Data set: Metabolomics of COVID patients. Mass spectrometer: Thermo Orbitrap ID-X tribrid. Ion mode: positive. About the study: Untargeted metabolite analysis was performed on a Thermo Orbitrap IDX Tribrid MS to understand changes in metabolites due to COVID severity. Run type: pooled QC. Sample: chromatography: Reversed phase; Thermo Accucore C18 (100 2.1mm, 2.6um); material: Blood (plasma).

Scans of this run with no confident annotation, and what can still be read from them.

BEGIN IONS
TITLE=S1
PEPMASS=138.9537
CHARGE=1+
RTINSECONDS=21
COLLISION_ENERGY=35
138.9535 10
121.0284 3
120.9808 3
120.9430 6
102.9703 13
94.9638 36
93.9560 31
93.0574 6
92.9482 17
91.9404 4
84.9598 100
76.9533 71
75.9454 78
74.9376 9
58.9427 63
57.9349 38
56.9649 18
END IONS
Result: Likely inorganic or metal-containing ion. Confidence 0.80.

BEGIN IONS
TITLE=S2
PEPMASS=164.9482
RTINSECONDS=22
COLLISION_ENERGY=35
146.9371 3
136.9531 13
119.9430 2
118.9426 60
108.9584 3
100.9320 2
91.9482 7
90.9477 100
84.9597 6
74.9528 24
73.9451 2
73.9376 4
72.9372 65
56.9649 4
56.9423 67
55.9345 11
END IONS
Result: Likely inorganic or metal-containing ion. Confidence 0.80. The spectrum may be mixed.

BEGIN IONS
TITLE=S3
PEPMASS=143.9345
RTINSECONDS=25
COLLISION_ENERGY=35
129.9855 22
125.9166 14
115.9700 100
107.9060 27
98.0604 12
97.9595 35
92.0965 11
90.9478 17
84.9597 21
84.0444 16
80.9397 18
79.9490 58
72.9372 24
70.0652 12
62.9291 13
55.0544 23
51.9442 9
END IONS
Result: Likely inorganic or metal-containing ion. Confidence 0.80.

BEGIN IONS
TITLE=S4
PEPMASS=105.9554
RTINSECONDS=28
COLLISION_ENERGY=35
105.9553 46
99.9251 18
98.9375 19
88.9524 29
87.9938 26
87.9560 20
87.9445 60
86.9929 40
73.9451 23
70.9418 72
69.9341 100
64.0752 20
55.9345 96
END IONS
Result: Likely inorganic or metal-containing ion. Confidence 0.80.

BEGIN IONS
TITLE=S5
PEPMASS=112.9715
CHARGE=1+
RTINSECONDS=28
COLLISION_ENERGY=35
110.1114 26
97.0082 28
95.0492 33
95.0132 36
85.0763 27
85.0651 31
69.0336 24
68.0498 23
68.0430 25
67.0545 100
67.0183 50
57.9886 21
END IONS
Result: No formula scored well. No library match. The spectrum may be mixed.

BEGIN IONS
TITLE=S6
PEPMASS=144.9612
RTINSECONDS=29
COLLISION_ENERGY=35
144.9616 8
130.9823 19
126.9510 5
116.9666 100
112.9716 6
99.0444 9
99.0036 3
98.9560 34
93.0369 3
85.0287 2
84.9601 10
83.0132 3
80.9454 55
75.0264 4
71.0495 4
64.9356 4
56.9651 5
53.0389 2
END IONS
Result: Likely inorganic or metal-containing ion. This scan alone may not settle the call. Confidence 0.78. The spectrum may be mixed.

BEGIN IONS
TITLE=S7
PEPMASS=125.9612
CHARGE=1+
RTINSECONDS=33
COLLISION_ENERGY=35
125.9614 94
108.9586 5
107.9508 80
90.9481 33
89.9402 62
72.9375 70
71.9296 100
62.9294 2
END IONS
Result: Likely inorganic or metal-containing ion. Confidence 0.80.

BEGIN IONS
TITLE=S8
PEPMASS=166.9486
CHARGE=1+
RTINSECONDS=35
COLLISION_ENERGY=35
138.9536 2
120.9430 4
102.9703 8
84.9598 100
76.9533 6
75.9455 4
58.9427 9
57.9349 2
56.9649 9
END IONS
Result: Likely inorganic or metal-containing ion. Confidence 0.80.

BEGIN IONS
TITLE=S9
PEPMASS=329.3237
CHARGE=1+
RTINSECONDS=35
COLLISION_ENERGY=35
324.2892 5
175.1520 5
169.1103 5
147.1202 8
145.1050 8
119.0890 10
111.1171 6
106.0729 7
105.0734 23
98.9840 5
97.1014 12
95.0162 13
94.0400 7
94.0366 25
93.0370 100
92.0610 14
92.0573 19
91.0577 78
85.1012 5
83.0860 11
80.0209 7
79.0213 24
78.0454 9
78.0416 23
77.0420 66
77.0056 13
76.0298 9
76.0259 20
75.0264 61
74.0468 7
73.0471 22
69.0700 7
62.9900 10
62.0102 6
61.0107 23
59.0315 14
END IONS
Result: Fragments with one fitting formula: 111.1171 C8H15+, 97.1014 C7H13+, 83.0860 C6H11+, 69.0700 C5H9+. No formula scored well. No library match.

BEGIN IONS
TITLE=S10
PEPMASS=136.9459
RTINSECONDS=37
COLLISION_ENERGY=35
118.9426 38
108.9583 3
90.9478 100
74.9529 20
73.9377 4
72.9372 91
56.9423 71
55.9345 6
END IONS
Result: Likely inorganic or metal-containing ion. Confidence 0.80. The spectrum may be mixed.

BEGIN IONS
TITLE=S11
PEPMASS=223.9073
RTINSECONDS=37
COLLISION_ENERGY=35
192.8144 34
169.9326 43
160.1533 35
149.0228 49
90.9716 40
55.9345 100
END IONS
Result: Likely inorganic or metal-containing ion. Confidence 0.65.

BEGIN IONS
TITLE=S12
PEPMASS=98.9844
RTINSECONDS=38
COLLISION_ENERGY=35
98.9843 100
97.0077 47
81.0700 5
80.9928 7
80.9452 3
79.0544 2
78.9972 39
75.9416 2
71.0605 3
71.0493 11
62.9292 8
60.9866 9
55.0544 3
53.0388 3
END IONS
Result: No formula scored well. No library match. The spectrum may be mixed.

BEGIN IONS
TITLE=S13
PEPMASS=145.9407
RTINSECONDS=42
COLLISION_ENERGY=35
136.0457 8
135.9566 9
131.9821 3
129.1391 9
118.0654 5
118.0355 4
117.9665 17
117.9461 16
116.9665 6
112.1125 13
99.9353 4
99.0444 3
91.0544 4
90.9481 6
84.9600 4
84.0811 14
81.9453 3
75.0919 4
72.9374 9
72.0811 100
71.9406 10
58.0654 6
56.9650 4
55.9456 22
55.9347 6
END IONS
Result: No formula scored well. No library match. The spectrum may be mixed.

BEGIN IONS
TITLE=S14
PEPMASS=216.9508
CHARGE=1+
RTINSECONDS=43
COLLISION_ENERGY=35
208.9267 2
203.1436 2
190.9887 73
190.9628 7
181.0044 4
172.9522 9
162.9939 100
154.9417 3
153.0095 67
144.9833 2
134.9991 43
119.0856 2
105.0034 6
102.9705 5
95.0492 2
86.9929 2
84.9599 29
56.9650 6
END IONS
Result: Likely inorganic or metal-containing ion. This scan alone may not settle the call. Confidence 0.78.

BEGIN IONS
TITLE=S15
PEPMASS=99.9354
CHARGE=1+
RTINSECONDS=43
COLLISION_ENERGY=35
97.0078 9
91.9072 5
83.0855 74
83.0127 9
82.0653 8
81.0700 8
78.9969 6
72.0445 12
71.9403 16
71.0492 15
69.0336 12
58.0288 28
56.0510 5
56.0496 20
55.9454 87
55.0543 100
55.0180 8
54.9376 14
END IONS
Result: Losses from the precursor: CO to 71.9403, CO2 to 55.9454. No formula scored well. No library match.
